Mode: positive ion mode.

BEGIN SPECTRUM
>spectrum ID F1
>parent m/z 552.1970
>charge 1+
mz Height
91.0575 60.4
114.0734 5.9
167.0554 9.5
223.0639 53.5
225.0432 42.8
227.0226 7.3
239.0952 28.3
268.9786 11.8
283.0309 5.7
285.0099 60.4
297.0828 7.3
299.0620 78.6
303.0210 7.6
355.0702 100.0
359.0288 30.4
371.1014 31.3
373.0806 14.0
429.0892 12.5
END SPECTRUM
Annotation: Likely siloxane background ion. RT 9.9 min.

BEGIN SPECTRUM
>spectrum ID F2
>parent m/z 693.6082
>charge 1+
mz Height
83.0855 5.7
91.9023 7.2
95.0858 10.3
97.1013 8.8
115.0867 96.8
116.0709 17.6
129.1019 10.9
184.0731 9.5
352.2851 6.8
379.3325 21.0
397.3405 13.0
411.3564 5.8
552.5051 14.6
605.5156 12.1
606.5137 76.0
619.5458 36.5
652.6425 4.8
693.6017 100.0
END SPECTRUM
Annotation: Low-mass fragments fit 116.0709 C5H10NO2+, 115.0867 C5H11N2O+, 97.1013 C7H13+, 95.0858 C7H11+, 83.0855 C6H11+. RT 10.4 min.

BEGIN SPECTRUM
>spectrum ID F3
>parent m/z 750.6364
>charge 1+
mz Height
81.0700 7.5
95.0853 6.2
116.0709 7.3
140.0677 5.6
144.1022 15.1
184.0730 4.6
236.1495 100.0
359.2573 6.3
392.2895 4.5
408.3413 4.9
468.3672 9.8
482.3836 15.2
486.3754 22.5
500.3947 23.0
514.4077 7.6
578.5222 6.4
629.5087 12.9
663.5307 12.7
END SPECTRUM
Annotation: Low-mass fragments fit 116.0709 C5H10NO2+, 95.0853 C7H11+, 81.0700 C6H9+. RT 9.9 min.

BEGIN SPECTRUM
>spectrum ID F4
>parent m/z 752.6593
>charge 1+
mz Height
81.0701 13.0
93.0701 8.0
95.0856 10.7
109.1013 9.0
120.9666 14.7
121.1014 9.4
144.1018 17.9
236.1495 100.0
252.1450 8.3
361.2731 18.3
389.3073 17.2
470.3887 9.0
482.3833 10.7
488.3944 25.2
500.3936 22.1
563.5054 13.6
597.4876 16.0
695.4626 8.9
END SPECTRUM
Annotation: Low-mass fragments fit 121.1014 C9H13+, 109.1013 C8H13+, 95.0856 C7H11+, 93.0701 C7H9+, 81.0701 C6H9+. RT 10.0 min.

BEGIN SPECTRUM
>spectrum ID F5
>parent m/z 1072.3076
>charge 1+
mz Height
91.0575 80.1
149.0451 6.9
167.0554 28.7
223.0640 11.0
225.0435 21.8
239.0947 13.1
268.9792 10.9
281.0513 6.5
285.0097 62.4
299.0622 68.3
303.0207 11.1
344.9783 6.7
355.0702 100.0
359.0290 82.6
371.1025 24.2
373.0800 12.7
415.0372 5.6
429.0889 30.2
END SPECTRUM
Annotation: Likely siloxane background ion. RT 10.7 min.

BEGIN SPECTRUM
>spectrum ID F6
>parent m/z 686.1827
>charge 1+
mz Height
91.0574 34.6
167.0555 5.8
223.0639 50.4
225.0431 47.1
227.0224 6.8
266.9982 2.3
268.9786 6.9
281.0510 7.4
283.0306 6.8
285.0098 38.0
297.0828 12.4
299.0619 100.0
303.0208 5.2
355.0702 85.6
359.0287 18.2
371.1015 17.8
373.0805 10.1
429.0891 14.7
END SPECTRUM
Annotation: Likely siloxane background ion. RT 10.5 min.

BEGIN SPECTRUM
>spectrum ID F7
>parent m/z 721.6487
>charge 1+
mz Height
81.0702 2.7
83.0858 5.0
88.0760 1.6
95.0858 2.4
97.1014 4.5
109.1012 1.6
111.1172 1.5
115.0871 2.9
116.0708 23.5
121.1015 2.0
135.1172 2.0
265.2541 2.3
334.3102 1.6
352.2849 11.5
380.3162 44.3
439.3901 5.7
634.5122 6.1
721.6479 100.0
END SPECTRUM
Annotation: Low-mass fragments fit 116.0708 C5H10NO2+, 115.0871 C5H11N2O+, 97.1014 C7H13+, 95.0858 C7H11+, 83.0858 C6H11+, 81.0702 C6H9+. RT 11.1 min.

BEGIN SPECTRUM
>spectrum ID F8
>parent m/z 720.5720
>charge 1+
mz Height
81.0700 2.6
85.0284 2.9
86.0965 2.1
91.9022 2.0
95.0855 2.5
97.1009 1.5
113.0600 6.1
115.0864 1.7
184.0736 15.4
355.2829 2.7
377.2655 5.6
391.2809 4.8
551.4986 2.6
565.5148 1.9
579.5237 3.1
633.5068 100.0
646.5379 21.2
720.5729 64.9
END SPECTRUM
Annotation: Best ion formula, uncertain: C41H79NNaO7+. RT 10.2 min.

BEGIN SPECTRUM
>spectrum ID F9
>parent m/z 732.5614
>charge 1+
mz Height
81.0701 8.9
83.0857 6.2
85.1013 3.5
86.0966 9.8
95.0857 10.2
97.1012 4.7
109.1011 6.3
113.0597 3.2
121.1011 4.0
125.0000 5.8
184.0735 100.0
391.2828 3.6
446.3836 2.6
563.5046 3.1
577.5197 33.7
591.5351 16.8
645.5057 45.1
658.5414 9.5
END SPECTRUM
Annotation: Low-mass fragments fit 109.1011 C8H13+, 95.0857 C7H11+, 86.0966 C5H12N+, 83.0857 C6H11+, 81.0701 C6H9+. RT 9.9 min.

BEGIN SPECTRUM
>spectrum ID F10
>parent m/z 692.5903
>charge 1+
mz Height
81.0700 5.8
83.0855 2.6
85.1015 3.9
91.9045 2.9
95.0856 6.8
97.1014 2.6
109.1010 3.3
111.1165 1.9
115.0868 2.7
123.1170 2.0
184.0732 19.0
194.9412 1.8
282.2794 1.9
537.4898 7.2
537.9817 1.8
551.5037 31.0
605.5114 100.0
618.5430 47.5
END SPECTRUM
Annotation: Low-mass fragments fit 95.0856 C7H11+, 81.0700 C6H9+. RT 10.1 min.

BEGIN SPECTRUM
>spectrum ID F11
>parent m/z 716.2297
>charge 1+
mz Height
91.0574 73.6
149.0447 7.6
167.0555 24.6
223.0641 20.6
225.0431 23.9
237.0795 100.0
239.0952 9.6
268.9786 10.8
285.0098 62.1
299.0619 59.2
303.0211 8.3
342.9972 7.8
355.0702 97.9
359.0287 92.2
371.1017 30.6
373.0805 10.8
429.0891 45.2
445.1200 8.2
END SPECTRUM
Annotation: Likely siloxane background ion. RT 10.6 min.

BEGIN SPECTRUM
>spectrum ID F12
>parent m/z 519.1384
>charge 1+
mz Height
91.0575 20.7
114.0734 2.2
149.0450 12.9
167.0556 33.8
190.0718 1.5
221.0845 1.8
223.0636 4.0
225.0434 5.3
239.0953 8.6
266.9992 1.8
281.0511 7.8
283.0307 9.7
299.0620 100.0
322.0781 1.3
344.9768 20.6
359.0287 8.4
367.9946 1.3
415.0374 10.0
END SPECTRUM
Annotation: Likely siloxane background ion. RT 10.9 min.

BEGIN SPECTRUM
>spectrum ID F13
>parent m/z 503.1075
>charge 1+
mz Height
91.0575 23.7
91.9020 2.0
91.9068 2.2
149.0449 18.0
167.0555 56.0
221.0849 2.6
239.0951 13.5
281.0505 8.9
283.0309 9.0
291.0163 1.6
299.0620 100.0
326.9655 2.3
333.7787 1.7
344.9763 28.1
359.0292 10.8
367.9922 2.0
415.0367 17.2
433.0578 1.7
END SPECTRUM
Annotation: Likely siloxane background ion. RT 10.9 min.

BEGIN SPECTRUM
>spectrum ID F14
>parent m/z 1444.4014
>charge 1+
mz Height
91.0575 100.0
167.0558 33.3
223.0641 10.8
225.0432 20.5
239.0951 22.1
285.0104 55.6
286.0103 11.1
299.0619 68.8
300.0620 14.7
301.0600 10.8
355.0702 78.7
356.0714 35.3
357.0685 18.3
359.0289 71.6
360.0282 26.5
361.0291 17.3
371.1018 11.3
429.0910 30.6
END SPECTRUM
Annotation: Likely siloxane background ion. RT 10.7 min.

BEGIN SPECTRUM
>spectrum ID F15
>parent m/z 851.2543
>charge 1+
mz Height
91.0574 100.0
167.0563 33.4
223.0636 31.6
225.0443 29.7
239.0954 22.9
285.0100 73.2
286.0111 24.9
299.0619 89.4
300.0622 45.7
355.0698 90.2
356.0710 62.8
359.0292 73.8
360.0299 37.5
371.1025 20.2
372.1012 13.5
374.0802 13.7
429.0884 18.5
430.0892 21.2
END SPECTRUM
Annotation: Likely siloxane background ion. RT 10.9 min.

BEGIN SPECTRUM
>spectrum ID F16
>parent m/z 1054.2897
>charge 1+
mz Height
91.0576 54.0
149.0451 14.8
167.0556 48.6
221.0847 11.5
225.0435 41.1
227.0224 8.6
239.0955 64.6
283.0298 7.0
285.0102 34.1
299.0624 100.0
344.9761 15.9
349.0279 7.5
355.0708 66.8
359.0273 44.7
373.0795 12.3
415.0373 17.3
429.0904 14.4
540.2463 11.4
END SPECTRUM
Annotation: Likely siloxane background ion. RT 10.6 min.

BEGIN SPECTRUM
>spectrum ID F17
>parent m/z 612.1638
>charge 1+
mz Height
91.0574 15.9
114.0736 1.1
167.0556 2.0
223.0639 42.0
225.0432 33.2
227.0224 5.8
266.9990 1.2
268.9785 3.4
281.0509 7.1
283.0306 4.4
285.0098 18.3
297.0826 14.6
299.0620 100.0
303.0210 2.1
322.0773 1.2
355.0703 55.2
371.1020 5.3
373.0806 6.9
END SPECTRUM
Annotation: Likely siloxane background ion. RT 10.0 min.

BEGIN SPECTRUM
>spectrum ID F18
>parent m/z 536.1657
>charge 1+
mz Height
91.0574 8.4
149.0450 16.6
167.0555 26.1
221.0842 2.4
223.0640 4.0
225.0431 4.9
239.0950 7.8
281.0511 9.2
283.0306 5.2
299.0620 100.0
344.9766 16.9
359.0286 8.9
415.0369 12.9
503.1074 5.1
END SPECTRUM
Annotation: Likely siloxane background ion. RT 10.9 min.

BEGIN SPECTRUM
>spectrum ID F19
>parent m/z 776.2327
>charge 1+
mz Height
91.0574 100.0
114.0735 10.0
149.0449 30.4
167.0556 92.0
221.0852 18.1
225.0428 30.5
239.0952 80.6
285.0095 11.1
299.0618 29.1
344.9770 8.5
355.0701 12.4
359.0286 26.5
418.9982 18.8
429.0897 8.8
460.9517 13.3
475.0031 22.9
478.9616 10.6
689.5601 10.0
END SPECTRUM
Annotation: Likely siloxane background ion. RT 11.1 min.

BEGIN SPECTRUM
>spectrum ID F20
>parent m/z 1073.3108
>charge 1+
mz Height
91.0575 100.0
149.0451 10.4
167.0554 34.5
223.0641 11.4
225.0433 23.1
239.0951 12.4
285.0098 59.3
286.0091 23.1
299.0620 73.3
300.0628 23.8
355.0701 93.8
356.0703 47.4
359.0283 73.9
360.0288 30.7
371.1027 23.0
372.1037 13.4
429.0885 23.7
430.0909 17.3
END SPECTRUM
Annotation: Likely siloxane background ion. RT 10.6 min.

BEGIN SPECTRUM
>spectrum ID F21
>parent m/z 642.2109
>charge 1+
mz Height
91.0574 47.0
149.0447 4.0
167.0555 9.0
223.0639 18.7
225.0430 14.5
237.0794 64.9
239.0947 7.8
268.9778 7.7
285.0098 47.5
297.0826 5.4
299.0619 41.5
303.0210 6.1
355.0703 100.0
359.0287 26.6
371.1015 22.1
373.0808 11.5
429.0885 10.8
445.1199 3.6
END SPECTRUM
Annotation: Likely siloxane background ion. RT 10.0 min.

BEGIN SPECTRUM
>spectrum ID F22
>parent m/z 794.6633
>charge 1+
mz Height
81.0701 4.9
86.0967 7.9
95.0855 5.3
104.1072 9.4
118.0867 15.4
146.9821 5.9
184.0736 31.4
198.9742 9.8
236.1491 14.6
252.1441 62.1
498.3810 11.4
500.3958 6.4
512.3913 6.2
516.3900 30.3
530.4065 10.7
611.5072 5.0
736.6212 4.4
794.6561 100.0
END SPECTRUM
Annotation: Low-mass fragments fit 118.0867 C5H12NO2+, 104.1072 C5H14NO+, 95.0855 C7H11+, 86.0967 C5H12N+, 81.0701 C6H9+. RT 10.2 min.

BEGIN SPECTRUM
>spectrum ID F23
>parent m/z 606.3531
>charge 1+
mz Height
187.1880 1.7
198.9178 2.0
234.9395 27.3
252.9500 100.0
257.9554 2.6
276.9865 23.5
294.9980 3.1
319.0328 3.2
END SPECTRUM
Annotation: Candidate ion formulas, none certain: C26H56NO12S+ (90% of fragment height). Under C26H56NO12S+: main product ions: 252.9500 C2H5O12S+, 234.9395 C2H3O11S+. RT 10.6 min.

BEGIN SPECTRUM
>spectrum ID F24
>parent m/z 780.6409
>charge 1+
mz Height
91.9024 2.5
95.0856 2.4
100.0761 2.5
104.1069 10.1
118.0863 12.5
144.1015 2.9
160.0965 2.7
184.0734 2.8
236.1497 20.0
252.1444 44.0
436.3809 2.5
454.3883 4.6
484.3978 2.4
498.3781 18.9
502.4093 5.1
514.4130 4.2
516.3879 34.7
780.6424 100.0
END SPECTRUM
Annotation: Low-mass fragments fit 118.0863 C5H12NO2+, 104.1069 C5H14NO+, 95.0856 C7H11+. RT 10.7 min.

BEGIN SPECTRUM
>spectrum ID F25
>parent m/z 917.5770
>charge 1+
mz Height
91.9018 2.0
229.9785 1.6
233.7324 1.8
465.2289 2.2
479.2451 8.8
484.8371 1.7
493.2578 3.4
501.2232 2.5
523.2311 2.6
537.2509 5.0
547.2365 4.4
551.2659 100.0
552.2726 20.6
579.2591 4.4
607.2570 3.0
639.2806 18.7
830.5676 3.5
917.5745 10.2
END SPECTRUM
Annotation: Best ion formula, uncertain: C56H77N4O7+. RT 10.3 min.
Ranked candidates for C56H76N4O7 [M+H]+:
  C=Cc1c(C)c2cc3nc(c4c5nc(cc6[nH]c(cc1[nH]2)c(C)c6CC)C(C)=C5C(=O)OC4(OC)C(=O)OC)C(CCC(=O)OCC=C(C)CCCC(C)CCCC(C)CCCC(C)C)C3C, p=0.09
  C=Cc1c2[nH]c(c1C)C=C1N=C(C(=C(O)C(=O)OC)C3=NC(=CC4=NC(=C2)C(C)=C4CC)C(C)=C3C(=O)OC)C(CCC(=O)OCC=C(C)CCCC(C)CCCC(C)CCCC(C)C)C1C, p=0.06
  something else, p=0.85

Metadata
Mass spectrometer: Q Exactive
Run type: blank
Project: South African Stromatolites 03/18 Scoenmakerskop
